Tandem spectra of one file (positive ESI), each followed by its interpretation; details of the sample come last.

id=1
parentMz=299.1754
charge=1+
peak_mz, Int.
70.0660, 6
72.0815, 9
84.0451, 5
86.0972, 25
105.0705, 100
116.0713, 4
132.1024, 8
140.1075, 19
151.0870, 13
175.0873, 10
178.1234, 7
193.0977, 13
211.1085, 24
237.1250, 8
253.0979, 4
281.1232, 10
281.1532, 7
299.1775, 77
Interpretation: Ranked ion formulas (unconfirmed): C18H23N2O2+ (76% of fragment height). The first would be C18H22N2O2 as [M+H]+. If C18H23N2O2+: fragment formulas: 193.0977 C10H13N2O2+, 178.1234 C11H16NO+, 175.0873 C10H11N2O+, 151.0870 C8H11N2O+, 140.1075 C8H14NO+, 132.1024 C6H14NO2+, 116.0713 C5H10NO2+, 105.0705 C8H9+, 86.0972 C5H12N+, 84.0451 C4H6NO+, 72.0815 C4H10N+, 70.0660 C4H8N+. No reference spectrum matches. Eluted at 450 s.

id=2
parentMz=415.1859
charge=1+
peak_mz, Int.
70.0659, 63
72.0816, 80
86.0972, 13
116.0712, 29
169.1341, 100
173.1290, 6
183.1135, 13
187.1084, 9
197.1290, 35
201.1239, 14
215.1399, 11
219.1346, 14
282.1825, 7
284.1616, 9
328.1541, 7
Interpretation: Tentative composition C22H27N2O6+. Eluted at 450 s.
Peak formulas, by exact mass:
219.1346 = C9H19N2O4+
215.1399 = C10H19N2O3+
201.1239 = C9H17N2O3+
197.1290 = C10H17N2O2+
187.1084 = C8H15N2O3+
183.1135 = C9H15N2O2+
173.1290 = C8H17N2O2+
169.1341 = C9H17N2O+
116.0712 = C5H10NO2+
86.0972 = C5H12N+
72.0816 = C4H10N+
70.0659 = C4H8N+

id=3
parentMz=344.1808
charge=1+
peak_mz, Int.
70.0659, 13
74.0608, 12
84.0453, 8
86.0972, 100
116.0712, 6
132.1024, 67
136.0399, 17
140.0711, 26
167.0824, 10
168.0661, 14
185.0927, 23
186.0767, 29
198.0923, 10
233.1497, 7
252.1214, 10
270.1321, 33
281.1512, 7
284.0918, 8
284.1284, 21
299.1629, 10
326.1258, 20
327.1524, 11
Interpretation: Tentative composition C15H26N3O6+. Eluted at 450 s.
Peak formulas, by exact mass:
281.1512 = C14H21N2O4+ (loss of CH5NO2)
233.1497 = C10H21N2O4+
198.0923 = C13H12NO+
186.0767 = C8H12NO4+
185.0927 = C8H13N2O3+
168.0661 = C8H10NO3+
167.0824 = C8H11N2O2+
140.0711 = C7H10NO2+
136.0399 = C7H6NO2+
132.1024 = C6H14NO2+
116.0712 = C5H10NO2+
86.0972 = C5H12N+
84.0453 = C4H6NO+
74.0608 = C3H8NO+
70.0659 = C4H8N+

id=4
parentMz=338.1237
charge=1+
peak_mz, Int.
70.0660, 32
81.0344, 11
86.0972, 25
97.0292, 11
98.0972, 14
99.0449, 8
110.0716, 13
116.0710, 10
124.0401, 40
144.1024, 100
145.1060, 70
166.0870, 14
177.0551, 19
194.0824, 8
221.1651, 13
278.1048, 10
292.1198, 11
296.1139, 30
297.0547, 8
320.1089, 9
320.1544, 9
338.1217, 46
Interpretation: Tentative composition C16H20NO7+. Eluted at 450 s.
Peak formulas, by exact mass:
338.1217 = C16H20NO7+ (precursor)
296.1139 = C14H18NO6+ (loss of C2H2O)
292.1198 = C15H18NO5+ (loss of CH2O2)
194.0824 = C10H12NO3+
177.0551 = C10H9O3+
166.0870 = C9H12NO2+
144.1024 = C7H14NO2+
124.0401 = C6H6NO2+
116.0710 = C5H10NO2+
99.0449 = C5H7O2+
98.0972 = C6H12N+
97.0292 = C5H5O2+
86.0972 = C5H12N+
81.0344 = C5H5O+
70.0660 = C4H8N+

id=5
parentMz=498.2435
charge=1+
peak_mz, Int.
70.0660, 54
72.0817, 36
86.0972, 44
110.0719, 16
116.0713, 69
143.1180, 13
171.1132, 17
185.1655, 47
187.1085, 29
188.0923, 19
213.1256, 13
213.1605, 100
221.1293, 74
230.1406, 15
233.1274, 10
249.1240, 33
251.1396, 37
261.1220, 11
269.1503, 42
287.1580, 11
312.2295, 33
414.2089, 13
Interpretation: Small ions: 116.0713 C5H10NO2+, 110.0719 C5H8N3+, 86.0972 C5H12N+, 72.0817 C4H10N+, 70.0660 C4H8N+. Ranked ion formulas (unconfirmed): C23H36N3O9+ (91% of fragment height). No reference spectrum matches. Eluted at 450 s.

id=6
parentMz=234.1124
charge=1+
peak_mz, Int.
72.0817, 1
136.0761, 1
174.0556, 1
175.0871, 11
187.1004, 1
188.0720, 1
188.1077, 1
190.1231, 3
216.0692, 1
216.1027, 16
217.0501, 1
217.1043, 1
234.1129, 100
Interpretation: Likely formula C13H15NO3 ([M+H]+, ion C13H16NO3+). Eluted at 450 s.
Peak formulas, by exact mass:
234.1129 = C13H16NO3+ (precursor)
216.1027 = C13H14NO2+ (loss of H2O)
190.1231 = C12H16NO+ (loss of CO2)
188.1077 = C12H14NO+ (loss of CH2O2)
188.0720 = C11H10NO2+ (loss of C2H6O)
174.0556 = C10H8NO2+ (loss of C3H8O)
136.0761 = C8H10NO+ (loss of C5H6O2)
72.0817 = C4H10N+

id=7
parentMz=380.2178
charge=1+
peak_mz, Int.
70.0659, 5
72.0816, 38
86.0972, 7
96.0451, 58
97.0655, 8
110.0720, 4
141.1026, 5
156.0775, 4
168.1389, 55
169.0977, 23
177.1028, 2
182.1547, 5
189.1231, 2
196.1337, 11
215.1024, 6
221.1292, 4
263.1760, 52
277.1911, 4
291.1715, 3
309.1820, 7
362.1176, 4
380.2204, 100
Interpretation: Tentative composition C19H30N3O5+. Eluted at 451 s.
Peak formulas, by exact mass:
380.2204 = C19H30N3O5+ (precursor)
309.1820 = C16H25N2O4+ (loss of C3H5NO)
291.1715 = C16H23N2O3+ (loss of C3H7NO2)
263.1760 = C15H23N2O2+
221.1292 = C12H17N2O2+
196.1337 = C11H18NO2+
182.1547 = C11H20NO+
177.1028 = C10H13N2O+
169.0977 = C8H13N2O2+
168.1389 = C10H18NO+
156.0775 = C6H10N3O2+
141.1026 = C7H13N2O+
110.0720 = C5H8N3+
97.0655 = C6H9O+
96.0451 = C5H6NO+
86.0972 = C5H12N+
72.0816 = C4H10N+
70.0659 = C4H8N+

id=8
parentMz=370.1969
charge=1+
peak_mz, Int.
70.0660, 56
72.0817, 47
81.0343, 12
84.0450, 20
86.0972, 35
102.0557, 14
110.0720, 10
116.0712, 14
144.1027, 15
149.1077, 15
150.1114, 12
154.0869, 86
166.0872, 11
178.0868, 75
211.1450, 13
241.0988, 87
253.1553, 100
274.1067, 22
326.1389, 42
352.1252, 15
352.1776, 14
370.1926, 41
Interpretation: Tentative composition C17H28N3O6+. Eluted at 451 s.
Peak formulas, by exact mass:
253.1553 = C13H21N2O3+
241.0988 = C14H13N2O2+
211.1450 = C11H19N2O2+
178.0868 = C10H12NO2+
166.0872 = C9H12NO2+
154.0869 = C8H12NO2+
149.1077 = C9H13N2+
144.1027 = C7H14NO2+
116.0712 = C5H10NO2+
110.0720 = C5H8N3+
102.0557 = C4H8NO2+
86.0972 = C5H12N+
84.0450 = C4H6NO+
81.0343 = C5H5O+
72.0817 = C4H10N+
70.0660 = C4H8N+

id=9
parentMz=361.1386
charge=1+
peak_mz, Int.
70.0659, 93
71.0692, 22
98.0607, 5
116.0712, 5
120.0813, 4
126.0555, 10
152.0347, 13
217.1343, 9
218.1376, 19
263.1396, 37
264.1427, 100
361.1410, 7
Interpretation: Small ions: 126.0555 C6H8NO2+, 98.0607 C5H8NO+, 70.0659 C4H8N+. No confident formula. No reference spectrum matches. Eluted at 451 s.

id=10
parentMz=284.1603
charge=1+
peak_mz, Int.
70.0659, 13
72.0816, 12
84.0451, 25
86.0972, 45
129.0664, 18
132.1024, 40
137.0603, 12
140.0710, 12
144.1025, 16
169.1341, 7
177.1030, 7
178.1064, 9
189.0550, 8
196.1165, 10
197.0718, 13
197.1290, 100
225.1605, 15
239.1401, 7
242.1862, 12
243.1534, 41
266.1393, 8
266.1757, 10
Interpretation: Tentative composition C13H22N3O4+. Eluted at 451 s.
Peak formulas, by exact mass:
239.1401 = C12H19N2O3+ (loss of CH3NO)
225.1605 = C12H21N2O2+ (loss of CHNO2)
197.1290 = C10H17N2O2+ (loss of C3H5NO2)
177.1030 = C10H13N2O+
169.1341 = C9H17N2O+
144.1025 = C7H14NO2+
140.0710 = C7H10NO2+
137.0603 = C8H9O2+
132.1024 = C6H14NO2+
129.0664 = C5H9N2O2+
86.0972 = C5H12N+
84.0451 = C4H6NO+
72.0816 = C4H10N+
70.0659 = C4H8N+

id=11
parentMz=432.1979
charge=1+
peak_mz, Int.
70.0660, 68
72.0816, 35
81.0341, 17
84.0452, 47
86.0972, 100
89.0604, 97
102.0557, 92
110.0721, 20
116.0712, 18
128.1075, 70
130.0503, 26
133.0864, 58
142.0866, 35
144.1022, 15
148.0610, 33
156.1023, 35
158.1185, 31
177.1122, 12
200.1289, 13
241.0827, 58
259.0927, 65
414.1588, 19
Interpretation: Small ions: 158.1185 C8H16NO2+, 156.1023 C8H14NO2+, 148.0610 C5H10NO4+, 144.1022 C7H14NO2+, 142.0866 C7H12NO2+, 133.0864 C6H13O3+, 130.0503 C5H8NO3+, 128.1075 C7H14NO+, 116.0712 C5H10NO2+, 110.0721 C5H8N3+, 102.0557 C4H8NO2+, 89.0604 C4H9O2+, 86.0972 C5H12N+, 84.0452 C4H6NO+, 81.0341 C5H5O+, 72.0816 C4H10N+, 70.0660 C4H8N+. Ranked ion formulas (unconfirmed): C18H30N3O9+ (91% of fragment height). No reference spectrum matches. Eluted at 451 s.

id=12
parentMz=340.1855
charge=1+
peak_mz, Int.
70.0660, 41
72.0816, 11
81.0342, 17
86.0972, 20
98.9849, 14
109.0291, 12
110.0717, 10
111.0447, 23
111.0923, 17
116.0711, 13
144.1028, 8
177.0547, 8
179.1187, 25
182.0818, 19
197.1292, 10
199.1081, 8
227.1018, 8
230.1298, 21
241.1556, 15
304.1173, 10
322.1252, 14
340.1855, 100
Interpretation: Small ions: 144.1028 C7H14NO2+, 116.0711 C5H10NO2+, 111.0923 C6H11N2+, 111.0447 C6H7O2+, 110.0717 C5H8N3+, 109.0291 C6H5O2+, 86.0972 C5H12N+, 81.0342 C5H5O+, 72.0816 C4H10N+, 70.0660 C4H8N+. Ranked ion formulas (unconfirmed): C16H26N3O5+ (83% of fragment height). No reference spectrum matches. Eluted at 451 s.

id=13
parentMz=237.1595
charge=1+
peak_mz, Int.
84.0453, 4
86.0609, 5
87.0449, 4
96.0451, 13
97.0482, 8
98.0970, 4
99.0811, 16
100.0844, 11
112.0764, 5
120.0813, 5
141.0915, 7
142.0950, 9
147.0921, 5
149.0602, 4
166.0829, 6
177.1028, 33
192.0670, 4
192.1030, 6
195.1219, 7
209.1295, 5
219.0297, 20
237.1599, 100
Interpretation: Tentative composition C13H21N2O2+. This ion alone may not settle the call. Eluted at 451 s.
Peak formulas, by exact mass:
237.1599 = C13H21N2O2+ (precursor)
209.1295 = C11H17N2O2+ (loss of C2H4)
192.1030 = C11H14NO2+ (loss of C2H7N)
177.1028 = C10H13N2O+ (loss of C3H8O)
149.0602 = C9H9O2+ (loss of C4H12N2)
147.0921 = C9H11N2+ (loss of C4H10O2)
141.0915 = C8H13O2+ (loss of C5H8N2)
120.0813 = C8H10N+
112.0764 = C6H10NO+
99.0811 = C6H11O+
98.0970 = C6H12N+
96.0451 = C5H6NO+
87.0449 = C4H7O2+
86.0609 = C4H8NO+
84.0453 = C4H6NO+

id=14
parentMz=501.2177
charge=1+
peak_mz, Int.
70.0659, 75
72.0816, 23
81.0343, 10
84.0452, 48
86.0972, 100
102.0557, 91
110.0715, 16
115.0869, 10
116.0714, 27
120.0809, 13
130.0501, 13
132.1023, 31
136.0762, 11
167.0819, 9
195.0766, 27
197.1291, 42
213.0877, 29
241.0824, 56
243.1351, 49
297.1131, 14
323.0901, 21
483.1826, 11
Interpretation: Likely formula C21H32N4O10 ([M+H]+, ion C21H33N4O10+). Eluted at 451 s.
Peak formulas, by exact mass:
323.0901 = C14H15N2O7+
297.1131 = C18H17O4+
243.1351 = C11H19N2O4+
241.0824 = C10H13N2O5+
213.0877 = C9H13N2O4+
197.1291 = C10H17N2O2+
195.0766 = C9H11N2O3+
167.0819 = C8H11N2O2+
136.0762 = C8H10NO+
132.1023 = C6H14NO2+
130.0501 = C5H8NO3+
120.0809 = C8H10N+
116.0714 = C5H10NO2+
115.0869 = C5H11N2O+
110.0715 = C5H8N3+
102.0557 = C4H8NO2+
86.0972 = C5H12N+
84.0452 = C4H6NO+
81.0343 = C5H5O+
72.0816 = C4H10N+
70.0659 = C4H8N+

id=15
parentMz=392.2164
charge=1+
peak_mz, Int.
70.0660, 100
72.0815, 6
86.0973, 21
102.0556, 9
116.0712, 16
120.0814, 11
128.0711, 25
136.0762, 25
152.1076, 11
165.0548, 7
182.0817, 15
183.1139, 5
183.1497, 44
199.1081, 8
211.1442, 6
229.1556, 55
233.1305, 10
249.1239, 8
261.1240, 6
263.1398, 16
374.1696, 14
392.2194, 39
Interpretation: Tentative composition C20H30N3O5+. Eluted at 451 s.
Peak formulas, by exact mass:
392.2194 = C20H30N3O5+ (precursor)
263.1398 = C14H19N2O3+
261.1240 = C14H17N2O3+
249.1239 = C13H17N2O3+
229.1556 = C11H21N2O3+
211.1442 = C11H19N2O2+
199.1081 = C9H15N2O3+
183.1497 = C10H19N2O+
183.1139 = C9H15N2O2+
182.0817 = C9H12NO3+
165.0548 = C9H9O3+
152.1076 = C9H14NO+
136.0762 = C8H10NO+
128.0711 = C6H10NO2+
120.0814 = C8H10N+
116.0712 = C5H10NO2+
102.0556 = C4H8NO2+
86.0973 = C5H12N+
72.0815 = C4H10N+
70.0660 = C4H8N+

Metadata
Source given for the study: cereal vinegar sediment (food)
Mass spectrometer: Q Exactive HF-X
Study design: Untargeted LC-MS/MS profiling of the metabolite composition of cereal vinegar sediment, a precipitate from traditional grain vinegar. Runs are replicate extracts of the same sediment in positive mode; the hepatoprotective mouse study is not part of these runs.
This injection: method: positive mode, HSS T3, Q Exactive HF-X; extract: 80% methanol; material: cereal vinegar sediment
Study: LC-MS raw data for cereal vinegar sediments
Tags: cereal vinegar sediment, LC-MS
